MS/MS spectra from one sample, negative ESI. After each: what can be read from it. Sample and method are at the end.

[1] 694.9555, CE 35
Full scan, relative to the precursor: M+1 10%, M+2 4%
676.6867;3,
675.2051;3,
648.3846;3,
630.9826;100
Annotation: Ranked ion formulas (unconfirmed): C19H13N4O21P2- (score 0.13, explains 54%). Retention time: 88.3 min.

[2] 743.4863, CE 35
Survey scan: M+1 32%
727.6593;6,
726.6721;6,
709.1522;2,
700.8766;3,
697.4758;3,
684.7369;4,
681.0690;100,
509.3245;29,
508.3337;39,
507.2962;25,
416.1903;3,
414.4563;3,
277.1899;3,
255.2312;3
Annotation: Best ion formula, uncertain: C40H72O10P-. Some main peaks are unassigned, so the spectrum may be mixed. Retention time: 88.4 min.

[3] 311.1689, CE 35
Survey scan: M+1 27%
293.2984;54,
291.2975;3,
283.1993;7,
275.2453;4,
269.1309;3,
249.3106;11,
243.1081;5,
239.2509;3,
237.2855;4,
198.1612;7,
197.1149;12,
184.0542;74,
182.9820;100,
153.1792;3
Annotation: Best ion formula, uncertain: C17H27O3S-. A better scan would help confirm this. Some main peaks are unassigned, so the spectrum may be mixed. Retention time: 88.6 min.

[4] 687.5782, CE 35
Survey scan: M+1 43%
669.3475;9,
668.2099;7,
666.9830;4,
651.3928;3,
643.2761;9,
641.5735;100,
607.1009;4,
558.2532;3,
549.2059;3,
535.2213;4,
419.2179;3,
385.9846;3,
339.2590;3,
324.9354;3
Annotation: Best ion formula, uncertain: C40H79O8-. Retention time: 88.6 min.
Fragment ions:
- 641.5735: C39H77O6- loss of CH2O2

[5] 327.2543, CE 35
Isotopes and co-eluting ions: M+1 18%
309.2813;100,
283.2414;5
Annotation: Best ion formula, uncertain: C19H35O4-. Some main peaks are unassigned, so the spectrum may be mixed. Retention time: 88.7 min.

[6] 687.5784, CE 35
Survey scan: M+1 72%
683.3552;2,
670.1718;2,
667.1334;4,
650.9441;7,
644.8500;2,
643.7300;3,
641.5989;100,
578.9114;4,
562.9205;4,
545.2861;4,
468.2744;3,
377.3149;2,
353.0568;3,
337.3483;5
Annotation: Best ion formula, uncertain: C40H79O8-. A better scan would help confirm this. Some main peaks are unassigned, so the spectrum may be mixed. Retention time: 88.7 min.

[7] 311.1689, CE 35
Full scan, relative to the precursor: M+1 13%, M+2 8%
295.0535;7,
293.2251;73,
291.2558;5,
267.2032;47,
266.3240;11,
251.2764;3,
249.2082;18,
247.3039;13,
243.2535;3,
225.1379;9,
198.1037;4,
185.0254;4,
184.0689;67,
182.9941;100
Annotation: Best ion formula, uncertain: C17H27O3S-. A better scan would help confirm this. Some main peaks are unassigned, so the spectrum may be mixed. Retention time: 88.7 min.

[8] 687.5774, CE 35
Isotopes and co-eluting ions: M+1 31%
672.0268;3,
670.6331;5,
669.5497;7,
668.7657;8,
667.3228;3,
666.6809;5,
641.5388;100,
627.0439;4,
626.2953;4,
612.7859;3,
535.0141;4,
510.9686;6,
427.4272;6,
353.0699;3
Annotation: Best ion formula, uncertain: C40H79O8-. Retention time: 89.1 min.
Fragment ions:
- 641.5388: C38H73O7- loss of C2H6O

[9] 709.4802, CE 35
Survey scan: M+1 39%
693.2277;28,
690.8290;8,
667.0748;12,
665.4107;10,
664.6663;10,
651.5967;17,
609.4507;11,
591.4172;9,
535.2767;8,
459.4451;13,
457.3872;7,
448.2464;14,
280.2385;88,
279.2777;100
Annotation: Best ion formula, uncertain: C40H70O8P-. A better scan would help confirm this. Some main peaks are unassigned, so the spectrum may be mixed. Retention time: 89.3 min.

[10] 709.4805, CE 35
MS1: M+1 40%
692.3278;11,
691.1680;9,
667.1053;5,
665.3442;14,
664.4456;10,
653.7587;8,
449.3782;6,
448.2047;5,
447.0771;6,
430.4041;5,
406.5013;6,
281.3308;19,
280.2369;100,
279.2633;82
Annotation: Best ion formula, uncertain: C40H70O8P-. A better scan would help confirm this. Some main peaks are unassigned, so the spectrum may be mixed. Retention time: 89.4 min.

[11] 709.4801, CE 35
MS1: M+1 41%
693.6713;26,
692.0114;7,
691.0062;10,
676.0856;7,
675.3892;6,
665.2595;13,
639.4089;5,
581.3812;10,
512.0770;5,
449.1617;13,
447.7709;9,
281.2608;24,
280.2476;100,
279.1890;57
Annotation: Best ion formula, uncertain: C40H70O8P-. A better scan would help confirm this. Some main peaks are unassigned, so the spectrum may be mixed. Retention time: 89.4 min.

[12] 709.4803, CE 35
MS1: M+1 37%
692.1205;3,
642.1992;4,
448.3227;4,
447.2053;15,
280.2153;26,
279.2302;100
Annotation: Best ion formula, uncertain: C40H70O8P-. A better scan would help confirm this. Some main peaks are unassigned, so the spectrum may be mixed. Retention time: 89.6 min.

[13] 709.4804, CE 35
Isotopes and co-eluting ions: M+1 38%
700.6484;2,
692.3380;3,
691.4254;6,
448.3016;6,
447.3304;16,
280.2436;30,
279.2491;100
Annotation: Best ion formula, uncertain: C40H70O8P-. A better scan would help confirm this. Some main peaks are unassigned, so the spectrum may be mixed. Retention time: 89.7 min.

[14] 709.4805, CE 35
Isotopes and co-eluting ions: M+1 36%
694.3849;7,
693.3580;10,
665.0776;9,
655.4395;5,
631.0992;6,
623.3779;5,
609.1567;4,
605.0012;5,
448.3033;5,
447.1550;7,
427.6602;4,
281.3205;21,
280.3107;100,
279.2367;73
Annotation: Best ion formula, uncertain: C40H70O8P-. Some main peaks are unassigned, so the spectrum may be mixed. Retention time: 89.8 min.

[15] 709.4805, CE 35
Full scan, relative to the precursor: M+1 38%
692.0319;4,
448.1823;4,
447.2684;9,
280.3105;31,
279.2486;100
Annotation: Best ion formula, uncertain: C40H70O8P-. A better scan would help confirm this. Retention time: 90.6 min.

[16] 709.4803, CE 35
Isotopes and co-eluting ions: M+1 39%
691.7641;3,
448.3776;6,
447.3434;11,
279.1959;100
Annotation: Likely formula C40H71O8P ([M-H]-, ion C40H70O8P-). A better scan would help confirm this. Retention time: 90.7 min.
Chance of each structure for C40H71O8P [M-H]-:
- CCCCCC=CCC=CCCCCCCCC(=O)OCC(COP(=O)(O)OC)OC(=O)CCCCCCCC=CCC=CCCCCC (0.10)
- CCCCC=CCC=CCCCCCCCC(=O)OCC(COP(=O)(O)OCC)OC(=O)CCCCCCCC=CCC=CCCCCC (0.04)
- none of these (0.86)
Fragment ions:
- 279.1959: C17H27O3-

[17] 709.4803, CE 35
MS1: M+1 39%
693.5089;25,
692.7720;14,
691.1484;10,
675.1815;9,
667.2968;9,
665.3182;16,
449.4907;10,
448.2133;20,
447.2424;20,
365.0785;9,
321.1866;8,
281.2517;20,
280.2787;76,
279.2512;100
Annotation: Best ion formula, uncertain: C40H70O8P-. A better scan would help confirm this. Some main peaks are unassigned, so the spectrum may be mixed. Retention time: 90.7 min.

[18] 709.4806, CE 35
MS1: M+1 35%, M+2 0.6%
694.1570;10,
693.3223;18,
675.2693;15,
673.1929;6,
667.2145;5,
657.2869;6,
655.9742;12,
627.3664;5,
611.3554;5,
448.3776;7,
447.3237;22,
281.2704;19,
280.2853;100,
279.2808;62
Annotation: Best ion formula, uncertain: C40H70O8P-. A better scan would help confirm this. Some main peaks are unassigned, so the spectrum may be mixed. Retention time: 90.8 min.

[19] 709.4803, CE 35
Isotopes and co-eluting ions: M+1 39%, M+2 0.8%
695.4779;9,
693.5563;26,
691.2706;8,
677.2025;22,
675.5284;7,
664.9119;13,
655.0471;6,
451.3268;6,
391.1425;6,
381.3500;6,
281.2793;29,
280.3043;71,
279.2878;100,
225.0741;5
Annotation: Best ion formula, uncertain: C40H70O8P-. A better scan would help confirm this. Some main peaks are unassigned, so the spectrum may be mixed. Retention time: 90.8 min.

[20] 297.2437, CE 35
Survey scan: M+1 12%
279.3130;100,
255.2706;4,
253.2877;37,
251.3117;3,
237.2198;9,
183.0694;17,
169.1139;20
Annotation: Best ion formula, uncertain: C18H33O3-. Some main peaks are unassigned, so the spectrum may be mixed. Retention time: 91.0 min.

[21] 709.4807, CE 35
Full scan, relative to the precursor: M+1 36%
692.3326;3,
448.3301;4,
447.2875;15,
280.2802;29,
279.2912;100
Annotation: Best ion formula, uncertain: C40H70O8P-. A better scan would help confirm this. Some main peaks are unassigned, so the spectrum may be mixed. Retention time: 91.0 min.

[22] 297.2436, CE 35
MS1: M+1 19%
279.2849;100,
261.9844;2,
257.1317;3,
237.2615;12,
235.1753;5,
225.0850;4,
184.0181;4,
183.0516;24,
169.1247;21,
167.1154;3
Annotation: Best ion formula, uncertain: C18H33O3-. A better scan would help confirm this. Some main peaks are unassigned, so the spectrum may be mixed. Retention time: 91.1 min.

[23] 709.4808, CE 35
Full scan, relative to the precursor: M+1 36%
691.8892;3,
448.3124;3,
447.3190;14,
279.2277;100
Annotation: Best ion formula, uncertain: C40H70O8P-. A better scan would help confirm this. Some main peaks are unassigned, so the spectrum may be mixed. Retention time: 91.1 min.

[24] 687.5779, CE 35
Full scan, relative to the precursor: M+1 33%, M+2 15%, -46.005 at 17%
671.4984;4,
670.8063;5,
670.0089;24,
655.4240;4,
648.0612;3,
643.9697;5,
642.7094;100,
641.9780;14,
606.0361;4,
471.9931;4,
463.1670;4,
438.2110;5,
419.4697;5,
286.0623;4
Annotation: Best ion formula, uncertain: C40H79O8-. A better scan would help confirm this. Some main peaks are unassigned, so the spectrum may be mixed. Retention time: 91.2 min.

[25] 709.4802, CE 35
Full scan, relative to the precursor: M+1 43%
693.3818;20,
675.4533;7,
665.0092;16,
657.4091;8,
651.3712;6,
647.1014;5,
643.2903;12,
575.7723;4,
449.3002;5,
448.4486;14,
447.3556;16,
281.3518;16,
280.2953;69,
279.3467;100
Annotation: Best ion formula, uncertain: C40H70O8P-. A better scan would help confirm this. Some main peaks are unassigned, so the spectrum may be mixed. Retention time: 91.2 min.

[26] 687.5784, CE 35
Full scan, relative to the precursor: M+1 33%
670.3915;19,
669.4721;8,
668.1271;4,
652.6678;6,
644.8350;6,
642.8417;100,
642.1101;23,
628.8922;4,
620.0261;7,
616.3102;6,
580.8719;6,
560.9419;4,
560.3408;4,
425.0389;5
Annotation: Best ion formula, uncertain: C40H79O8-. A better scan would help confirm this. Some main peaks are unassigned, so the spectrum may be mixed. Retention time: 91.3 min.

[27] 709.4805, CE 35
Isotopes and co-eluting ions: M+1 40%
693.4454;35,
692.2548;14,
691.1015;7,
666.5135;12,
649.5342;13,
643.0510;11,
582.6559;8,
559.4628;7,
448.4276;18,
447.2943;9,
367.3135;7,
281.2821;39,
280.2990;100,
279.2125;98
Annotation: Best ion formula, uncertain: C40H70O8P-. A better scan would help confirm this. Some main peaks are unassigned, so the spectrum may be mixed. Retention time: 91.3 min.

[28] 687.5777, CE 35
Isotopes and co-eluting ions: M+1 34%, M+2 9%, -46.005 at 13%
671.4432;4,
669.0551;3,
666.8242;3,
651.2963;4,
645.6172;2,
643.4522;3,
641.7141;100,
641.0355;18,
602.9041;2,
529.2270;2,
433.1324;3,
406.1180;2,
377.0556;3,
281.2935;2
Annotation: Best ion formula, uncertain: C40H79O8-. A better scan would help confirm this. Some main peaks are unassigned, so the spectrum may be mixed. Retention time: 91.4 min.

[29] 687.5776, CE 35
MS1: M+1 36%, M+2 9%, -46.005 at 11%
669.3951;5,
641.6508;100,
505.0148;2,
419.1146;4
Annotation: Best ion formula, uncertain: C40H79O8-. A better scan would help confirm this. Some main peaks are unassigned, so the spectrum may be mixed. Retention time: 91.5 min.

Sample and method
Acquired on: LTQ-FT (Thermo Fisher Scientific)
Run details: a blank or control run
Project: LC-MS analysis of parsley
Accession: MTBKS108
